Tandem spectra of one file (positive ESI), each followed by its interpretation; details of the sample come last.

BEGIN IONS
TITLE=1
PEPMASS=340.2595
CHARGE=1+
114.0917 100 C6H12NO+
340.2600 94 precursor
96.0813 18 C6H10N+
209.1653 14 C12H21N2O+
69.0705 8 C5H9+
279.2068 7 C16H27N2O2+ loss of C2H7NO
113.1077 6 C6H13N2+
322.2499 6 C18H32N3O2+ loss of H2O
115.0951 6
228.1593 6 C12H22NO3+
227.1756 5 C12H23N2O2+
209.1372 5
END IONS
Tentatively O=C1CCCCCNC(=O)CCCCCNC(=O)CCCCCN1 (C18H33N3O3, [M+H]+). Elutes at 223 s.
Structure candidates, most likely first: O=C1CCCCCNC(=O)CCCCCNC(=O)CCCCCN1 as [M+H]+ (0.69); 6-[6-(6-aminohexanoylamino)hexanoylamino]hexanoic acid, NCCCCCC(=O)NCCCCCC(=O)NCCCCCC(=O)O as [M+H-H2O]+ (0.05); not listed (0.26)

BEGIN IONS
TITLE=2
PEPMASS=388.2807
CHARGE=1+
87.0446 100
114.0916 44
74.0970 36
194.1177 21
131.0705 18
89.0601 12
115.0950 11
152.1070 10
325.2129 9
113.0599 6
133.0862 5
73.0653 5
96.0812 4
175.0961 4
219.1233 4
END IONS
Low-mass fragments fit 133.0862 C6H13O3+, 131.0705 C6H11O3+, 114.0916 C6H12NO+, 113.0599 C6H9O2+, 89.0601 C4H9O2+, 87.0446 C4H7O2+, 74.0970 C4H12N+. Formula candidates: C19H38N3O5+ 0.49. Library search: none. Elutes at 212 s.

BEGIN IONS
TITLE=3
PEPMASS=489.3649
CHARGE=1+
114.0916 100 C6H12NO+
228.1595 55 C12H22NO3+
256.2014 30
74.0970 17 C4H12N+
355.2215 13
115.0950 11
143.1177 11 C7H15N2O+
240.1224 5
96.0807 5 C6H10N+
163.0753 5 C10H11O2+
214.1437 4 C11H20NO3+
95.0492 4 C6H7O+
203.0841 4
132.1022 4 C6H14NO2+
126.0908 4
224.1269 4
END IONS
Tentative composition C24H49N4O6+. This ion alone may not settle the call. Elutes at 212 s.

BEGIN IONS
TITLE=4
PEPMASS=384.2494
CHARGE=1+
114.0917 100 C6H12NO+
228.1596 71 C12H22NO3+
256.2019 28 C13H26N3O2+
143.1180 14 C7H15N2O+
126.0915 11 C7H12NO+
74.0971 8 C4H12N+
96.0812 7 C6H10N+
355.2227 6
98.0968 6 C6H12N+
131.1180 5 C6H15N2O+
239.1756 5 C13H23N2O2+
END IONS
Tentative composition C19H34N3O5+. Elutes at 212 s.

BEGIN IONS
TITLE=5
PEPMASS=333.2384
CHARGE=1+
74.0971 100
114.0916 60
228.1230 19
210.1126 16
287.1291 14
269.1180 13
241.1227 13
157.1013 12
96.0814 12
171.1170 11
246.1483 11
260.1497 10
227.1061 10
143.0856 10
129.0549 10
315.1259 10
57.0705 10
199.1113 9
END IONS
Low-mass fragments fit 129.0549 C6H9O3+, 114.0916 C6H12NO+, 96.0814 C6H10N+, 74.0971 C4H12N+, 57.0705 C4H9+. Formula candidates: C16H33N2O5+ 0.47. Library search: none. Elutes at 212 s.

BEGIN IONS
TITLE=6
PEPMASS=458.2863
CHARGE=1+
114.0917 100 C6H12NO+
214.1439 20 C11H20NO3+
200.1283 19 C10H18NO3+
228.1591 18
313.2122 17
100.0761 14 C5H10NO+
295.2017 14 C16H27N2O3+
327.2277 13
86.0606 10 C4H8NO+
96.0813 9 C6H10N+
231.1708 5 C11H23N2O3+
115.0950 5
440.2756 4
217.1548 4 C10H21N2O3+
END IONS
C22H40N3O7+; most likely C22H39N3O7 as [M+H]+. No structure assigned. Elutes at 216 s.

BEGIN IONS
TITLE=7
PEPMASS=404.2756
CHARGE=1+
114.0916 100 C6H12NO+
74.0971 17 C4H12N+
96.0813 17 C6H10N+
228.1590 15
115.0951 15
208.1329 13
225.1620 11
112.0759 11 C6H10NO+
131.1178 9 C6H15N2O+
227.1758 7 C12H23N2O2+
95.0498 7 C6H7O+
69.0706 6 C5H9+
209.1652 6 C12H21N2O+
113.1078 6 C6H13N2+
226.1915 5 C12H24N3O+
END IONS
Tentative composition C19H38N3O6+. This ion alone may not settle the call. Elutes at 208 s.

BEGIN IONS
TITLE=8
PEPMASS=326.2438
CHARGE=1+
225.1597 100 C12H21N2O2+
114.0916 62 C6H12NO+
208.1332 46 C12H18NO2+
112.0760 41 C6H10NO+
131.1180 38 C6H15N2O+
224.1757 25 C12H22N3O+
242.1863 15 C12H24N3O2+ loss of C5H8O
96.0812 15 C6H10N+
69.0705 10 C5H9+
95.0496 9 C6H7O+
111.0920 8 C6H11N2+
207.1492 6 C12H19N2O+
113.1076 6 C6H13N2+
196.1334 6 C11H18NO2+
195.1213 5
END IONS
Tentative composition C17H32N3O3+. Elutes at 217 s.

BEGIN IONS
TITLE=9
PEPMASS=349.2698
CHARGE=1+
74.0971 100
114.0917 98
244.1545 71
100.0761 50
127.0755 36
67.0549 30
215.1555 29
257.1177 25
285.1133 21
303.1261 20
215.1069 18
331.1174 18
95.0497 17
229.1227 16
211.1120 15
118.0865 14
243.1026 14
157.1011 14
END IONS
Low-mass fragments fit 127.0755 C7H11O2+, 118.0865 C5H12NO2+, 114.0917 C6H12NO+, 100.0761 C5H10NO+, 95.0497 C6H7O+, 74.0971 C4H12N+, 67.0549 C5H7+. No formula scored well. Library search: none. Elutes at 215 s.

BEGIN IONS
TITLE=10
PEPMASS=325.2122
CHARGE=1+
152.1070 100 C9H14NO+
194.1176 89 C11H16NO2+
114.0917 39 C6H12NO+
176.1071 29 C11H14NO+
132.1021 14 C6H14NO2+
98.0605 13 C5H8NO+
110.0604 12 C6H8NO+
193.1338 12 C11H17N2O+
325.2120 6 precursor
166.1228 6 C10H16NO+
END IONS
C17H29N2O4+; most likely C17H28N2O4 as [M+H]+. No structure assigned. Elutes at 210 s.
Structure candidates for C17H28N2O4 [M+H]+, most likely first: C#CCCC(=O)NCCCCCC(=O)NCCCCCC(=O)O (in silico) (0.10); not listed (0.90)

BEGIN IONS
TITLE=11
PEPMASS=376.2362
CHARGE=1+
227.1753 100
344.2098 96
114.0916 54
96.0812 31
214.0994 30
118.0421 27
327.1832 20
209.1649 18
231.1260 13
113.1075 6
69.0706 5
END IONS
Low-mass fragments fit 114.0916 C6H12NO+, 113.1075 C6H13N2+, 96.0812 C6H10N+, 69.0706 C5H9+. No formula scored well. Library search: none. Elutes at 222 s.

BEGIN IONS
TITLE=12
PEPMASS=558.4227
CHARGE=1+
114.0916 100 C6H12NO+
340.2593 42
227.1756 38 C12H23N2O2+
485.3331 26
228.1594 25 C12H22NO3+
467.3226 18
341.2432 13 C16H31N5O3+•
244.2022 10 C12H26N3O2+
209.1650 8 C12H21N2O+
131.1180 7 C6H15N2O+
74.0970 7 C4H12N+
96.0813 6 C6H10N+
357.2867 4 C18H37N4O3+
226.1913 4 C12H24N3O+
468.3083 4
END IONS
Tentative composition C28H56N5O6+. Elutes at 221 s.
Structure candidates for C28H52N4O6 [M+NH4]+, most likely first: CC(C)(C)OC(=O)CCCCC(=O)NCCCCCC(=O)NCCCCCC(=O)NCCCCCC(N)=O (in silico) (0.13); not listed (0.87)

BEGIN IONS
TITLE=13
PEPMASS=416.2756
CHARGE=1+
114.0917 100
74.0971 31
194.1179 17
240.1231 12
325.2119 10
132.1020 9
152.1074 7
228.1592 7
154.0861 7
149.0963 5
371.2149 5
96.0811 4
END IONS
Formula candidates: C20H38N3O6+ 0.77. The first would be C20H37N3O6 as [M+H]+. Under C20H38N3O6+: fragment formulas: 240.1231 C12H18NO4+, 194.1179 C11H16NO2+, 154.0861 C8H12NO2+, 152.1074 C9H14NO+, 149.0963 C10H13O+, 132.1020 C6H14NO2+, 114.0917 C6H12NO+, 96.0811 C6H10N+, 74.0971 C4H12N+. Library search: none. Elutes at 214 s.

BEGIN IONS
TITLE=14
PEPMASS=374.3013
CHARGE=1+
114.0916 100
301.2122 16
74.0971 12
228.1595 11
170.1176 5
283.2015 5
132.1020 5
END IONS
Low-mass fragments fit 132.1020 C6H14NO2+, 114.0916 C6H12NO+, 74.0971 C4H12N+. Formula candidates: C19H40N3O4+ 0.13. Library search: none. Elutes at 217 s.

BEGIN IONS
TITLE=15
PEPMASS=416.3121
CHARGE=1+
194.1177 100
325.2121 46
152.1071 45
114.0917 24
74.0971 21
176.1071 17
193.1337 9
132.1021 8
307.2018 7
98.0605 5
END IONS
Low-mass fragments fit 152.1071 C9H14NO+, 132.1021 C6H14NO2+, 114.0917 C6H12NO+, 74.0971 C4H12N+. No formula scored well. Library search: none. Elutes at 210 s.

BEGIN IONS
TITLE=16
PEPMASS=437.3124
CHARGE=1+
194.1176 100 C11H16NO2+
114.0916 81 C6H12NO+
152.1070 73 C9H14NO+
227.1754 30 C12H23N2O2+
176.1071 23 C11H14NO+
437.3124 22 precursor
244.2019 15 C12H26N3O2+
228.1595 13 C12H22NO3+
131.1180 13 C6H15N2O+
193.1337 12 C11H17N2O+
226.1913 10 C12H24N3O+
98.0604 9 C5H8NO+
110.0604 7 C6H8NO+
306.2175 7
96.0812 5 C6H10N+
420.2854 5
166.1228 5 C10H16NO+
307.2016 5
END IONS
C23H41N4O4+; most likely C23H40N4O4 as [M+H]+. No structure assigned. Elutes at 219 s.

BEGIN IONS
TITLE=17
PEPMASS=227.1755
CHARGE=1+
210.1489 100 C12H20NO2+ loss of NH3
192.1383 60 C12H18NO+ loss of H2O + NH3
114.0916 19 C6H12NO+
227.1754 19 precursor
126.0915 17 C7H12NO+
96.0812 16 C6H10N+
182.1541 7 C11H20NO+ loss of CH3NO
98.0969 6 C6H12N+
END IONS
C12H23N2O2+; most likely C12H22N2O2 as [M+H]+. No structure assigned. Elutes at 217 s.

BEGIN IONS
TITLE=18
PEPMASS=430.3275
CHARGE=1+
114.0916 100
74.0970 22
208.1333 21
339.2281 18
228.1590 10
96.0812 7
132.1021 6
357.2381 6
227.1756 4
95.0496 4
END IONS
Low-mass fragments fit 132.1021 C6H14NO2+, 114.0916 C6H12NO+, 96.0812 C6H10N+, 74.0970 C4H12N+. Formula candidates: C22H44N3O5+ 0.38. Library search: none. Elutes at 222 s.

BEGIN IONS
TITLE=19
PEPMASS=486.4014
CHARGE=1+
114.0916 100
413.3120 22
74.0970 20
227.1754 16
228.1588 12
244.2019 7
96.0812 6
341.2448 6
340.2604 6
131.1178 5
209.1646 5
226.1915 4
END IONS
Low-mass fragments fit 114.0916 C6H12NO+, 96.0812 C6H10N+, 74.0970 C4H12N+. No formula scored well. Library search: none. Elutes at 213 s.

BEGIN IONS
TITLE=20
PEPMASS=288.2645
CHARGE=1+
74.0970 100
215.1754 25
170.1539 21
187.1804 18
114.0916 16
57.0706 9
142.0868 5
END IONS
Low-mass fragments fit 114.0916 C6H12NO+, 74.0970 C4H12N+. Formula candidates: C15H34N3O2+ 0.21. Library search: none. Elutes at 219 s.

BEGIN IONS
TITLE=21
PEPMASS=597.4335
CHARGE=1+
114.0917 100 C6H12NO+
227.1755 41 C12H23N2O2+
453.3440 26 C24H45N4O4+
340.2596 26 C16H32N6O2+•
228.1593 15
209.1650 14 C12H21N2O+
96.0813 13 C6H10N+
470.3681 10
244.2023 9 C12H26N3O2+
128.0709 9 C6H10NO2+
597.4361 9 precursor
341.2437 8
580.4095 7 C30H54N5O6+ loss of NH3
131.1177 7 C6H15N2O+
357.2848 7
226.1910 6
322.2491 5 C18H32N3O2+
210.1487 4 C12H20NO2+
END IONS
C30H57N6O6+; most likely C30H56N6O6 as [M+H]+. No structure assigned. Elutes at 223 s.
Structure candidates for C30H56N6O6 [M+H]+, most likely first: NC(=O)CCCCCNC(=O)CCCCCNC(=O)CCCCCNC(=O)CCCCCNC(=O)CCCCC(N)=O (in silico) (0.19); not listed (0.81)

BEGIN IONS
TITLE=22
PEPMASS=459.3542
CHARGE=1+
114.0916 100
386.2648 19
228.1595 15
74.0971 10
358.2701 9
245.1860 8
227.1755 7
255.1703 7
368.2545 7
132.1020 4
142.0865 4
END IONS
Low-mass fragments fit 114.0916 C6H12NO+, 74.0971 C4H12N+. Formula candidates: C23H47N4O5+ 0.12. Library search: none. Elutes at 223 s.

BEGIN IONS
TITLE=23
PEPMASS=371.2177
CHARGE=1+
114.0916 100 C6H12NO+
198.1125 36 C10H16NO3+
132.1020 21 C6H14NO2+
240.1230 19 C12H18NO4+
112.0760 19 C6H10NO+
180.1021 15 C10H14NO2+
222.1125 13 C12H16NO3+
225.1595 12
226.1439 9 C12H20NO3+
243.1701 9
74.0971 8 C4H12N+
208.1334 8 C12H18NO2+
69.0705 8 C5H9+
227.1757 8 C12H23N2O2+
96.0813 8 C6H10N+
156.0657 7 C7H10NO3+
128.0706 6 C6H10NO2+
144.0659 6 C6H10NO3+
END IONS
C18H31N2O6+; most likely C18H30N2O6 as [M+H]+. No structure assigned. Elutes at 219 s.

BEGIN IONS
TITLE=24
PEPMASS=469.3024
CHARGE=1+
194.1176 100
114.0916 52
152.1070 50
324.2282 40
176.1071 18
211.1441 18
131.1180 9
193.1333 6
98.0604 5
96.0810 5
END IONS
Low-mass fragments fit 131.1180 C6H15N2O+, 114.0916 C6H12NO+. No formula scored well. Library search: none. Elutes at 211 s.

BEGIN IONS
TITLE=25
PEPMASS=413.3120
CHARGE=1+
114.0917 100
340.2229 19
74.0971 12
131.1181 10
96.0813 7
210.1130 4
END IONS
Low-mass fragments fit 131.1181 C6H15N2O+, 114.0917 C6H12NO+, 96.0813 C6H10N+, 74.0971 C4H12N+. Formula candidates: C21H41N4O4+ 0.14. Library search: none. Elutes at 221 s.

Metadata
Source given for the study: environmental samples
Instrument: Q Exactive HF
Preparation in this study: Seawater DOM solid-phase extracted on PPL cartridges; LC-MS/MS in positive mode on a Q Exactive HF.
This injection: setting: incubation experiment E1; material: seawater dissolved organic matter; extract: PPL solid-phase extraction; method: LC-MS/MS positive mode, Q Exactive HF
Dataset: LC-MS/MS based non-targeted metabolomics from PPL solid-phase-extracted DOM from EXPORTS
Keywords: DOM, LC-MS/MS
MassIVE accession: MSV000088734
